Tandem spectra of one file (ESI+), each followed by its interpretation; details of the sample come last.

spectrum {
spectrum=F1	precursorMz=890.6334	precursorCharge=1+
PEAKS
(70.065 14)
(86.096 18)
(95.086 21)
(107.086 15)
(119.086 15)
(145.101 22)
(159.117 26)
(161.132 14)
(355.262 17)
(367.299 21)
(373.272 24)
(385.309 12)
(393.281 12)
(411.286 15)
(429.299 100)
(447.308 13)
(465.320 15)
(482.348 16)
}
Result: Small ions: 159.117 C12H15+, 145.101 C11H13+, 107.086 C8H11+, 95.086 C7H11+, 86.096 C5H12N+. Often a marker: 86.096 (leucine or isoleucine immonium); isomers are possible. RT = 5.9 min

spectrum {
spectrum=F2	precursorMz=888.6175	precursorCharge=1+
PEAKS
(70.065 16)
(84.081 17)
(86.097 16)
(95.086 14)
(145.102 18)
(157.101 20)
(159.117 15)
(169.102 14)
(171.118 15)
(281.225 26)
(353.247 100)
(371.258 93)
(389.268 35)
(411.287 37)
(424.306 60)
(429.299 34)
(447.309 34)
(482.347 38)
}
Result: Small ions: 157.101 C12H13+, 145.102 C11H13+, 86.097 C5H12N+, 84.081 C5H10N+, 70.065 C4H8N+. Often a marker: 86.097 (leucine or isoleucine immonium), 84.081 (lysine or pipecolate immonium), 70.065 (proline immonium); isomers are possible. RT = 6.0 min

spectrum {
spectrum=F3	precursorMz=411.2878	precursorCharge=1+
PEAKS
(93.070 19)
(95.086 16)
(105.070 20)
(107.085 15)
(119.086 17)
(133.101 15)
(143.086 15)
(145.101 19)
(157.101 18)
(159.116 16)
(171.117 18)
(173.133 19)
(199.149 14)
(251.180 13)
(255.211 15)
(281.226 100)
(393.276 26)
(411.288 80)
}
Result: Precursor loses H2O to 393.276. Peaks explained: 281.226 C21H29+, 173.133 C13H17+, 105.070 C8H9+. Ion formula probably C27H39O3+. May be an in-source fragment. (p = 0.54). RT = 6.0 min

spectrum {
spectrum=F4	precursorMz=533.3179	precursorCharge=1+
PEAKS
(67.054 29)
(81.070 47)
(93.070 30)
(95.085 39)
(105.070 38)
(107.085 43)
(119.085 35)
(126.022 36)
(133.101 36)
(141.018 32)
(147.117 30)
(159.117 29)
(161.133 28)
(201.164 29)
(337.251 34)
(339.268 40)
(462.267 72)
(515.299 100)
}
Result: Small ions: 133.101 C10H13+, 107.085 C8H11+, 105.070 C8H9+, 95.085 C7H11+, 81.070 C6H9+. RT = 6.1 min

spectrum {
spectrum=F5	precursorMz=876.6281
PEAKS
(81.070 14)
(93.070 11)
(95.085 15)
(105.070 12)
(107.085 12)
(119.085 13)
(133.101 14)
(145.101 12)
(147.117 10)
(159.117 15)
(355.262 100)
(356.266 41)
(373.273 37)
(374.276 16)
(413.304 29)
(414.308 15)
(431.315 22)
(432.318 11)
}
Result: Small ions: 159.117 C12H15+, 133.101 C10H13+, 119.085 C9H11+, 95.085 C7H11+, 81.070 C6H9+. RT = 6.2 min

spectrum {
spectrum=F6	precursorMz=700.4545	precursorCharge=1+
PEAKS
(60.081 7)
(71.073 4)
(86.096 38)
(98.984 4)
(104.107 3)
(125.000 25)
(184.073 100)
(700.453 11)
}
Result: Ion formula probably C35H68NNaO9P+. Another ion of the same compound would help confirm this. (p = 0.51). RT = 8.5 min

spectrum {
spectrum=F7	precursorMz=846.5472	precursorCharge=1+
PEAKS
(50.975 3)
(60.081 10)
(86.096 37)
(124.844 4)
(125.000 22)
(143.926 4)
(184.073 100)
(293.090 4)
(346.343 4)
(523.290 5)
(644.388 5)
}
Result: Assigned ions: 184.073 C5H15NO4P+, 125.000 C2H6O4P+, 86.096 C5H12N+. Tentatively the lipid PC 36:4;O4 (C44H80NO12P, [M+H]+). (p = 0.50). RT = 9.0 min

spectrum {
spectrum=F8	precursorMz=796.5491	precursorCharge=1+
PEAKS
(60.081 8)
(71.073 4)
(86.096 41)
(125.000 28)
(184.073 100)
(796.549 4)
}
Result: Fragment formulas: 184.073 C5H15NO4P+, 125.000 C2H6O4P+, 86.096 C5H12N+, 60.081 C3H10N+. Likely formula C44H78NO9P ([M+H]+, ion C44H79NO9P+). Class: Glycerophospholipids. (p = 0.81). RT = 9.2 min

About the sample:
Source: Mus musculus
Mass spectrometer: Q Exactive
Extract: 70% methanol
Material: gallbladder
Study: BAAT knockout mouse metabolome
